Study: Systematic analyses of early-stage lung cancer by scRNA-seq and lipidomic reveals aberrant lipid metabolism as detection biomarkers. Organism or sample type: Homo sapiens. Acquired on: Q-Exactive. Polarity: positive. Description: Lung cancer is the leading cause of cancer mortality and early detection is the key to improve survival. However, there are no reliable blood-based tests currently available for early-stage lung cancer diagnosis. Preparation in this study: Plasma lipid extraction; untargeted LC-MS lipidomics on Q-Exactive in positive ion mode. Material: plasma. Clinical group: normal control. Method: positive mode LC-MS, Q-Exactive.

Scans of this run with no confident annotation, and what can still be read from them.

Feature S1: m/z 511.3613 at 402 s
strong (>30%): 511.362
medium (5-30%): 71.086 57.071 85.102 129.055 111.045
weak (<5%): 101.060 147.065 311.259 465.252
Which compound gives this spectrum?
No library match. Tentative formulas, best first: C29H51O7+ (score 0.15, explains 66%). Low-mass fragments fit 85.102 C6H13+, 71.086 C5H11+, 57.071 C4H9+.

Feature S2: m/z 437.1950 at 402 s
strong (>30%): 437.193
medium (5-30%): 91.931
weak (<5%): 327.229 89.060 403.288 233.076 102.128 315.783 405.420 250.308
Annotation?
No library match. Formula: undetermined. Low-mass fragments fit 102.128 C6H16N+, 89.060 C4H9O2+.

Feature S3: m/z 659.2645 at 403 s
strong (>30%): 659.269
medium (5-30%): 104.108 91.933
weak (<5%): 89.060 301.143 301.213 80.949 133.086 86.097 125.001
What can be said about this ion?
Ion formula probably C33H50KO7P2+. This ion alone may not settle the call.
